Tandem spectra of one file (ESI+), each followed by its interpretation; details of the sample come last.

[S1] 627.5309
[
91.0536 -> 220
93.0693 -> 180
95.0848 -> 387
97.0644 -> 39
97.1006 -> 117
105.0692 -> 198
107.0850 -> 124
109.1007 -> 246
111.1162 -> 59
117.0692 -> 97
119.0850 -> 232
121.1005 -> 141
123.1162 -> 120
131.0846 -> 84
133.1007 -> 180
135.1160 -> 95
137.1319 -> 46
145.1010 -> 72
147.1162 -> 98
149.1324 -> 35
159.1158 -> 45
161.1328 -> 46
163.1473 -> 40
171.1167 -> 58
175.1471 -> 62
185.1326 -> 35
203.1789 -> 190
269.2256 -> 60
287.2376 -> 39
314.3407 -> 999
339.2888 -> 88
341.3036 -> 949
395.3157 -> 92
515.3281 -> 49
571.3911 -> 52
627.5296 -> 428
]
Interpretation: The ion is C41H71O4+. Eluted at 2825 s.
Fragment ions: 91.0536 = C7H7+ | 93.0693 = C7H9+ | 95.0848 = C7H11+ | 97.1006 = C7H13+ | 105.0692 = C8H9+ | 107.0850 = C8H11+ | 109.1007 = C8H13+ | 111.1162 = C8H15+ | 117.0692 = C9H9+ | 119.0850 = C9H11+ | 121.1005 = C9H13+ | 123.1162 = C9H15+ | 131.0846 = C10H11+ | 133.1007 = C10H13+ | 135.1160 = C10H15+ | 137.1319 = C10H17+ | 145.1010 = C11H13+ | 147.1162 = C11H15+ | 159.1158 = C12H15+ | 161.1328 = C12H17+ | 171.1167 = C13H15+ | 175.1471 = C13H19+ | 203.1789 = C15H23+ | 269.2256 = C20H29+ | 339.2888 = C21H39O3+ | 341.3036 = C21H41O3+ | 395.3157 = C24H43O4+ | 627.5296 = C41H71O4+ precursor

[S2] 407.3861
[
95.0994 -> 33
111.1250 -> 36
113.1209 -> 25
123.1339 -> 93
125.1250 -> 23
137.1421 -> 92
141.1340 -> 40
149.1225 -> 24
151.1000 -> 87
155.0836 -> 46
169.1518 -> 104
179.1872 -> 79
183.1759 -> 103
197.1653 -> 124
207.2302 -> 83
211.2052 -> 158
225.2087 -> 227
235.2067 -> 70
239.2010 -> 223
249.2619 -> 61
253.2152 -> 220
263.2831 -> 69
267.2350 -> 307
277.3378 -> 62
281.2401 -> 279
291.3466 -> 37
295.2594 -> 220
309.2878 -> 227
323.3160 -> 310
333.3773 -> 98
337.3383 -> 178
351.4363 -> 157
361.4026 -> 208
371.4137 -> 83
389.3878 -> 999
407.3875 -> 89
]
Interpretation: The ion is C27H51O2+. This scan alone may not settle the call. Some main peaks are unassigned, so the spectrum may be mixed. Eluted at 2838 s.

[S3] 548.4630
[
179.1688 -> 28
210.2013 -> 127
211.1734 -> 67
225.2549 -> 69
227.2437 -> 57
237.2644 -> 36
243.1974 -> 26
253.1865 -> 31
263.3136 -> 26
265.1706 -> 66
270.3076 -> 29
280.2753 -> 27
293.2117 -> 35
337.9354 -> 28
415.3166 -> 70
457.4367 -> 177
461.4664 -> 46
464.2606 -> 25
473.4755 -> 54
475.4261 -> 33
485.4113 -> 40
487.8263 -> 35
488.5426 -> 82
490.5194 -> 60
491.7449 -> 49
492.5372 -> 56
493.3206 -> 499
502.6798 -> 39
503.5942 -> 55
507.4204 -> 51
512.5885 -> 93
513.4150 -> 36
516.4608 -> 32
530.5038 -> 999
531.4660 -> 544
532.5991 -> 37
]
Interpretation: Ion formula probably C34H62NO4+. This scan alone may not settle the call. Some main peaks are unassigned, so the spectrum may be mixed. Eluted at 2849 s.

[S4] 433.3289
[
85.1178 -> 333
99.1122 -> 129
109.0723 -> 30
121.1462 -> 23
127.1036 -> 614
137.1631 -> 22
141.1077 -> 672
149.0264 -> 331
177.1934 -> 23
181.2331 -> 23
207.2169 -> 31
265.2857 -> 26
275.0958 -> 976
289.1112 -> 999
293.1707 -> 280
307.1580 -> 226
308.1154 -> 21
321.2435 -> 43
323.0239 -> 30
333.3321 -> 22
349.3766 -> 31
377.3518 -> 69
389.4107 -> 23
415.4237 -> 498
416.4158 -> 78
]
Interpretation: The ion is C27H45O4+. This scan alone may not settle the call. Some main peaks are unassigned, so the spectrum may be mixed. Eluted at 2863 s.

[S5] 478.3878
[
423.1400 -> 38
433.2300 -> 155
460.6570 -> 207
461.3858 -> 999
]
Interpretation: Candidate ion formulas, none certain: C29H52NO4+ (score 0.23, explains 36%). Eluted at 2868 s.

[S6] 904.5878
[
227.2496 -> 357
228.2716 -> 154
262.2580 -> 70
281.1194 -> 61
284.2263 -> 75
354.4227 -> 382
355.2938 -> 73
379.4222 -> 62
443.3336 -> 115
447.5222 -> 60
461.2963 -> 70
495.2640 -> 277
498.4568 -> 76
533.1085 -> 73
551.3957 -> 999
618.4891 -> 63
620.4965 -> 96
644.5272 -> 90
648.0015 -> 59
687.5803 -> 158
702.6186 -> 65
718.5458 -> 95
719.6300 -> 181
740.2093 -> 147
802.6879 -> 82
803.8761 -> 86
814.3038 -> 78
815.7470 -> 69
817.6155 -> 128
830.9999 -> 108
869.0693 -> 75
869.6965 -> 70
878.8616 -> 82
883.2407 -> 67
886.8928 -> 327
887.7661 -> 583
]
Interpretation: Ion formula probably C47H87NO13P+. This scan alone may not settle the call. Eluted at 2892 s.

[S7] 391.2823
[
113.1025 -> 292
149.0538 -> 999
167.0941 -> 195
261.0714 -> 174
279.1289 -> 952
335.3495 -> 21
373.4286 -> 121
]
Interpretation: Ion formula probably C24H39O4+. This scan alone may not settle the call. Some main peaks are unassigned, so the spectrum may be mixed. Eluted at 2896 s.

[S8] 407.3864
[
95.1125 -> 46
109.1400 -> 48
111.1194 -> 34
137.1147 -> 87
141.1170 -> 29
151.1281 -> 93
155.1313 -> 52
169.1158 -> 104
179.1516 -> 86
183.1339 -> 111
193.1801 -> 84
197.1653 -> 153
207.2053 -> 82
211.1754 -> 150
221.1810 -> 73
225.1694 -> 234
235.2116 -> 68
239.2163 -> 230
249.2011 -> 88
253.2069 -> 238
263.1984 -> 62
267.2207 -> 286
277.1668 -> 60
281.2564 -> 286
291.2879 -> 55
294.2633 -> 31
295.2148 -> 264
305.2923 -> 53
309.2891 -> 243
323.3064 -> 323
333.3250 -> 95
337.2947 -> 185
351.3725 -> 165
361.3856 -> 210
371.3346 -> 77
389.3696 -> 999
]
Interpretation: Ion formula probably C27H51O2+. This scan alone may not settle the call. Some main peaks are unassigned, so the spectrum may be mixed. Eluted at 2902 s.

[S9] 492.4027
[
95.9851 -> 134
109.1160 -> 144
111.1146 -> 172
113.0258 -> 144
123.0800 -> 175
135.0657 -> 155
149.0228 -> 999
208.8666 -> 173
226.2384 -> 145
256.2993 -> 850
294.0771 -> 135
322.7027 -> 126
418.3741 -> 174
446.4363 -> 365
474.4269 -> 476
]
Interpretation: By mass alone: 135.0657 C6H7N4+, 123.0800 C8H11O+. Eluted at 2908 s.

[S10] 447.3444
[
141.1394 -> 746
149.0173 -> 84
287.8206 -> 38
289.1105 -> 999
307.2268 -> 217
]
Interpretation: Ion formula probably C28H47O4+. Some main peaks are unassigned, so the spectrum may be mixed. Eluted at 2922 s.

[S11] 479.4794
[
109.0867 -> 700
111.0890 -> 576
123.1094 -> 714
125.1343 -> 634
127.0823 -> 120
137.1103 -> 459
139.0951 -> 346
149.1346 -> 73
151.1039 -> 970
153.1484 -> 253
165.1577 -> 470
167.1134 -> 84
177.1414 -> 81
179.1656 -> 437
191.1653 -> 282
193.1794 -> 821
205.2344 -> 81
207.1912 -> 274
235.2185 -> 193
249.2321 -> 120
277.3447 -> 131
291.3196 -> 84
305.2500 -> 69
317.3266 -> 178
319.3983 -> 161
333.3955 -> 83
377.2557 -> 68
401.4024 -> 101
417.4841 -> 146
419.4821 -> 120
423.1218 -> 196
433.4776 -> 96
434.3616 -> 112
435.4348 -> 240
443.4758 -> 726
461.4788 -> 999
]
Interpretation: Ion formula probably C32H63O2+. This scan alone may not settle the call. Some main peaks are unassigned, so the spectrum may be mixed. Eluted at 2928 s.

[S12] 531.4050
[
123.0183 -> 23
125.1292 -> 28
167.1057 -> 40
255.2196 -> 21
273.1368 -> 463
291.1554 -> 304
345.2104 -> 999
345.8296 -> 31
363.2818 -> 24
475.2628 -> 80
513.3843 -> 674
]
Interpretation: Ion formula probably C30H59O5S+. This scan alone may not settle the call. Some main peaks are unassigned, so the spectrum may be mixed. Eluted at 2930 s.

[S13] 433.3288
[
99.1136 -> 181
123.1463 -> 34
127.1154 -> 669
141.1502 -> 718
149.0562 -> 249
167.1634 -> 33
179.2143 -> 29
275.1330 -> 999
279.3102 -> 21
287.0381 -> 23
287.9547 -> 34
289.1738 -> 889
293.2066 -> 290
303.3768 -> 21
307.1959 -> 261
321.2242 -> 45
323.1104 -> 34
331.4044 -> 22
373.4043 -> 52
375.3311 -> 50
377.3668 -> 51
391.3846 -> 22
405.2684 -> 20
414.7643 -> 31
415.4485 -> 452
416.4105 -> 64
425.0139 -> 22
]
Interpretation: The ion is C27H45O4+. This scan alone may not settle the call. Some main peaks are unassigned, so the spectrum may be mixed. Eluted at 2939 s.

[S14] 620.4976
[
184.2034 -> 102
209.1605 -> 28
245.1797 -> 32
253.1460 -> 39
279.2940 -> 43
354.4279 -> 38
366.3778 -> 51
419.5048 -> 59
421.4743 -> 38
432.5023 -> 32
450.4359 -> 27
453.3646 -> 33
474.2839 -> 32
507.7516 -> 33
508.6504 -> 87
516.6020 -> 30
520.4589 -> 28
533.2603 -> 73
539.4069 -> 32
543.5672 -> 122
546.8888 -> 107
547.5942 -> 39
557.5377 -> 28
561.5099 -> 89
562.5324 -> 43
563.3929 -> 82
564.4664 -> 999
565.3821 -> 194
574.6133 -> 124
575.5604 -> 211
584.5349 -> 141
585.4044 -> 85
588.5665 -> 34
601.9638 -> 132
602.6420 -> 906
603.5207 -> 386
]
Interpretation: The ion is C34H71NO6P+. This scan alone may not settle the call. Eluted at 2944 s.

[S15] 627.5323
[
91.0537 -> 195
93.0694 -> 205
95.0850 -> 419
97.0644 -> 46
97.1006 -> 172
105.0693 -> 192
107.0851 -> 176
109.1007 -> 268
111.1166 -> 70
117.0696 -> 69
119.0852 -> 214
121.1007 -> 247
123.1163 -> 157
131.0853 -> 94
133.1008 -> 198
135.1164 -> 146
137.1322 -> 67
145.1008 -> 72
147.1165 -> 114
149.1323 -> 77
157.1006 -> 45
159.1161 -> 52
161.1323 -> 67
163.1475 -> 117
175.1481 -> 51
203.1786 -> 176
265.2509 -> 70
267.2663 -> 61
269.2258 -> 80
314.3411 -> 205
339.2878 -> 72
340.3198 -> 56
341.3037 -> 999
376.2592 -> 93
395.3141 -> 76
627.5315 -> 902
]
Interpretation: C41H71O4+; most likely C41H72O5 as [M+H-H2O]+. No structure assigned. Likely class: Glycerolipids. Eluted at 2959 s.
Fragment ions: 91.0537 = C7H7+ | 93.0694 = C7H9+ | 95.0850 = C7H11+ | 97.0644 = C6H9O+ | 97.1006 = C7H13+ | 105.0693 = C8H9+ | 107.0851 = C8H11+ | 109.1007 = C8H13+ | 111.1166 = C8H15+ | 117.0696 = C9H9+ | 119.0852 = C9H11+ | 121.1007 = C9H13+ | 123.1163 = C9H15+ | 131.0853 = C10H11+ | 133.1008 = C10H13+ | 135.1164 = C10H15+ | 137.1322 = C10H17+ | 145.1008 = C11H13+ | 147.1165 = C11H15+ | 149.1323 = C11H17+ | 157.1006 = C12H13+ | 159.1161 = C12H15+ | 161.1323 = C12H17+ | 163.1475 = C12H19+ | 175.1481 = C13H19+ | 203.1786 = C15H23+ | 265.2509 = C18H33O+ | 267.2663 = C18H35O+ | 269.2258 = C20H29+ | 339.2878 = C21H39O3+ | 341.3037 = C21H41O3+ | 395.3141 = C24H43O4+ | 627.5315 = C41H71O4+ precursor

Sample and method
Organism or sample type: Homo sapiens
Acquired on: LTQ Orbitrap Velos
Study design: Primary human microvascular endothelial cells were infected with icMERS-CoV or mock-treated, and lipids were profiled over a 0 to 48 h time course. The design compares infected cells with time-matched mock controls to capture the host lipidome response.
This injection: extract: MPLEx chloroform phase (lipids); material: primary human microvascular endothelial cells; treatment: icMERS-CoV infection; time: 24 h; method: lipidomics, positive mode, HSS T3 column, LTQ Orbitrap Velos
Project: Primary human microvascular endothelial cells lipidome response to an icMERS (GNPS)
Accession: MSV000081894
